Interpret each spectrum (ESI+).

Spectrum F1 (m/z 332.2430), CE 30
68.9850;5512 | 75.0157;5361 | 88.1122;7626 <C5H14N+> | 169.0855;9999 <C9H13O3+> | 172.9050;6176
Best ion formula, uncertain: C17H34NO5+. Confidence 0.52. The spectrum may be mixed. Eluted at 28.7 min.

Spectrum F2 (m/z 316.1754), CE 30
74.0966;7778 <C4H12N+> | 88.1125;6840 <C5H14N+> | 111.0436;9999 <C6H7O2+> | 244.0683;7065 | 288.0216;7817
Best ion formula, uncertain: C15H26NO6+. Confidence 0.54. The spectrum may be mixed. Eluted at 28.6 min.

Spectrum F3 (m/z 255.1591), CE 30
111.0442;8505 <C6H7O2+> | 179.1064;5039 <C11H15O2+ (C3H8O2 lost)> | 195.1369;9999 <C12H19O2+ (C2H4O2 lost)> | 195.9639;5556 | 237.1872;5786
Best ion formula, uncertain: C14H23O4+. This scan alone may not settle the call. Confidence 0.83. The spectrum may be mixed. Eluted at 28.6 min.
Structure candidates for C14H22O4 [M+H]+, most likely first: 4% CCOC(=O)C1=CC(OC(CC)CC)C2OC2C1; 4% Tricholactone, COC1=CC(=O)OC(C(C)CC(C)CC(C)=O)C1; 3% CCC1OC(C(C)C(=O)CCO)=C(C)C(=O)C1C (in silico); 89% other

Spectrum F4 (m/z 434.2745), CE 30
74.0966;9999 <C4H12N+> | 82.0621;5698 | 88.1120;9516 <C5H14N+> | 123.0804;6157 <C8H11O+> | 204.8991;6025 | 359.1551;5864
Best ion formula, uncertain: C21H40NO8+. This scan alone may not settle the call. Confidence 0.83. The spectrum may be mixed. Eluted at 28.6 min.

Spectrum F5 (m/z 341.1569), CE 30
123.0420;9989 <C5H8NaO2+> | 123.0806;9999 <C8H11O+> | 209.0814;8315 | 269.1892;7323
Best ion formula, uncertain: C15H26NaO7+. Another ion of the same compound would help confirm this. Confidence 0.76. The spectrum may be mixed. Eluted at 28.6 min.

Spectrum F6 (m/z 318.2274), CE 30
71.8968;2602 | 97.0647;8315 <C6H9O+> | 99.0441;9999 <C5H7O2+> | 101.0596;5039 <C5H9O2+> | 107.1207;2663 | 109.0645;2575 <C7H9O+> | 113.0595;4365 <C6H9O2+> | 115.0754;7231 <C6H11O2+> | 145.0998;2680 | 157.0856;6025 <C8H13O3+> | 169.0861;3794 <C9H13O3+> | 294.9445;2878
Best ion formula, uncertain: C16H32NO5+. Confidence 0.83. The spectrum may be mixed. Eluted at 28.7 min.

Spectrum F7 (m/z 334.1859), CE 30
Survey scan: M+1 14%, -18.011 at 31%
97.0647;9999 <C6H9O+> | 101.0594;6327 <C5H9O2+> | 113.0596;7626 <C6H9O2+> | 115.0760;2256 <C6H11O2+> | 123.0803;2873 <C8H11O+> | 131.0715;2173 | 247.0927;2676
C15H28NO7+; most likely C15H24O7 as [M+NH4]+. No structure assigned. Confidence 0.79. Eluted at 28.6 min.

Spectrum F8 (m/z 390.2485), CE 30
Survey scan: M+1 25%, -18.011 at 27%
88.1119;9999 <C5H14N+> | 123.0805;6235 <C8H11O+> | 149.0232;8251 <C8H5O3+> | 169.0862;6972 <C9H13O3+>
Best ion formula, uncertain: C19H36NO7+. This scan alone may not settle the call. Confidence 0.87. Eluted at 28.6 min.

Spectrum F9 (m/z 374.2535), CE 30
59.0603;7387 | 74.0965;9765 <C4H12N+> | 79.0055;4772 <C4HNO+•> | 88.1118;9999 <C5H14N+> | 101.0862;5126
Best ion formula, uncertain: C19H36NO6+. This scan alone may not settle the call. Confidence 0.88. The spectrum may be mixed. Eluted at 28.6 min.

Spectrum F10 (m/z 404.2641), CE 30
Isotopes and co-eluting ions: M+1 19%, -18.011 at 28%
74.0963;3342 <C4H12N+> | 88.1120;9999 <C5H14N+> | 97.0651;3247 <C6H9O+> | 99.0440;3769 <C5H7O2+> | 113.0599;3598 <C6H9O2+> | 223.7490;2817
Best ion formula, uncertain: C20H38NO7+. This scan alone may not settle the call. Confidence 0.88. Eluted at 28.6 min.

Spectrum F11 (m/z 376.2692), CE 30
51.0525;4694 | 59.0604;5737 | 64.8925;5385 | 74.0958;5546 <C4H12N+> | 88.1118;9999 <C5H14N+> | 97.0645;7685 <C6H9O+> | 99.0435;6806 <C5H7O2+> | 110.8475;5102 | 115.0753;6118 <C6H11O2+> | 123.0802;4477 <C8H11O+> | 157.0852;7392 <C8H13O3+>
Best ion formula, uncertain: C19H38NO6+. This scan alone may not settle the call. Confidence 0.76. The spectrum may be mixed. Eluted at 28.6 min.

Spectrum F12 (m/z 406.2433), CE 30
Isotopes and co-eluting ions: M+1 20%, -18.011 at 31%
55.0542;1300 <C4H7+> | 57.0334;1338 <C3H5O+> | 59.0603;2854 | 60.0808;1648 | 69.0699;1327 <C5H9+> | 74.0964;1870 | 88.1119;9999 | 95.0852;1680 <C7H11+> | 97.0647;5556 <C6H9O+> | 99.0438;4235 <C5H7O2+> | 101.0596;3811 <C5H9O2+> | 102.1275;2859 | 109.0647;2064 <C7H9O+> | 111.0802;3149 <C7H11O+> | 113.0595;3171 <C6H9O2+> | 115.0753;2793 <C6H11O2+> | 121.1014;1474 <C9H13+> | 123.0804;4057 <C8H11O+> | 141.0914;1166 <C8H13O2+> | 157.0865;1131 <C8H13O3+> | 169.0860;3672 <C9H13O3+> | 406.2426;1180 <C19H36NO8+ precursor>
Best ion formula, uncertain: C19H36NO8+. Confidence 0.76. Eluted at 28.6 min.

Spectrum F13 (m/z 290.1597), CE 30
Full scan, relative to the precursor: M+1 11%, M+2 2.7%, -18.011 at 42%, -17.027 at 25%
119.0105;1605 | 127.0749;2614 <C7H11O2+> | 161.2098;1980 | 167.1068;2126 <C10H15O2+> | 169.0860;9999 <C9H13O3+> | 221.8008;1728 | 227.1276;3894 <C12H19O4+ (CH5NO2 lost)>
C13H24NO6+; most likely C13H20O6 as [M+NH4]+. No structure assigned. Confidence 0.82. Eluted at 28.6 min.

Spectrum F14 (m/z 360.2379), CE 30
74.0965;3606 <C4H12N+> | 88.1121;9999 <C5H14N+> | 95.0853;3017 <C7H11+> | 97.0649;3364 <C6H9O+> | 101.0600;3554 <C5H9O2+> | 147.1954;2763
Best ion formula, uncertain: C18H34NO6+. Confidence 0.67. The spectrum may be mixed. Eluted at 28.6 min.

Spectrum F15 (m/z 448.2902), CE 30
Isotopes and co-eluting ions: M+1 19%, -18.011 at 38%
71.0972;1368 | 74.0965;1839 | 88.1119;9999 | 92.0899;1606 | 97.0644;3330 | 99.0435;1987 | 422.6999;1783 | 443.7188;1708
Ranked ion formulas (unconfirmed): C22H42NO8+ (score 0.77, explains 60%). If C22H42NO8+: fragment formulas: 99.0435 C5H7O2+, 97.0644 C6H9O+. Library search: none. Eluted at 28.6 min.

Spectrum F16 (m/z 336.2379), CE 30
59.0093;4216 | 97.0646;9755 <C6H9O+> | 101.0594;9984 <C5H9O2+> | 115.0752;6699 <C6H11O2+> | 123.0807;9999 <C8H11O+>
Best ion formula, uncertain: C16H34NO6+. Confidence 0.89. The spectrum may be mixed. Eluted at 28.6 min.

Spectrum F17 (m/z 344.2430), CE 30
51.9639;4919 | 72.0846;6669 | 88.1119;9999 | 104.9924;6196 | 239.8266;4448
Best ion formula, uncertain: C18H34NO5+. Some main peaks are unassigned, so the spectrum may be mixed. The spectrum may be mixed. Eluted at 28.7 min.

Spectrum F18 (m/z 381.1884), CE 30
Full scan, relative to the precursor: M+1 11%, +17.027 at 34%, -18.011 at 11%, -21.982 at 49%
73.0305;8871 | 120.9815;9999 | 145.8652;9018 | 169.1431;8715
Best ion formula, uncertain: C18H30NaO7+. Another ion of the same compound would help confirm this. Some main peaks are unassigned, so the spectrum may be mixed. Eluted at 28.6 min.

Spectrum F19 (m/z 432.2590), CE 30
88.1120;9999 <C5H14N+> | 99.0436;4170 <C5H7O2+> | 99.9552;2739 | 113.0584;2876 | 156.0322;2888
Best ion formula, uncertain: C21H38NO8+. This scan alone may not settle the call. Confidence 0.83. The spectrum may be mixed. Eluted at 28.6 min.

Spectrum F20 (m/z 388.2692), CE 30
88.1121;9999 <C5H14N+> | 97.0649;1618 <C6H9O+> | 99.0442;2505 <C5H7O2+> | 105.0727;1842 | 201.8344;1953 | 225.1591;2110 | 226.0566;1838 | 318.6599;1827
Best ion formula, uncertain: C20H38NO6+. This scan alone may not settle the call. Confidence 0.88. The spectrum may be mixed. Eluted at 28.6 min.

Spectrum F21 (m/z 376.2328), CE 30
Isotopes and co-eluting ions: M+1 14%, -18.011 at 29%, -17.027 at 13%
56.9230;3540 | 59.0605;3293 | 88.1122;9999 <C5H14N+> | 97.0645;4765 <C6H9O+> | 99.0439;5361 <C5H7O2+> | 113.0601;5903 <C6H9O2+> | 115.9687;3261 | 123.8343;3420
Best ion formula, uncertain: C18H34NO7+. This scan alone may not settle the call. Confidence 0.89. Eluted at 28.6 min.

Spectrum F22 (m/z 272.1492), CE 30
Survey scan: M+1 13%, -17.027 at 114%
91.9232;3225 | 101.0312;4074 | 111.0440;9999 <C6H7O2+> | 167.1068;8676 <C10H15O2+> | 209.1175;6586 <C12H17O3+ (CH5NO2 lost)> | 255.1213;3581 <C13H19O5+ (NH3 lost)>
Best ion formula, uncertain: C13H22NO5+. Confidence 0.83. Eluted at 28.6 min.

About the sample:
MS platform: Thermo Orbitrap ID-X Tribrid
Run type: pooled QC
Method: positive mode lipidomics, C18
Sample: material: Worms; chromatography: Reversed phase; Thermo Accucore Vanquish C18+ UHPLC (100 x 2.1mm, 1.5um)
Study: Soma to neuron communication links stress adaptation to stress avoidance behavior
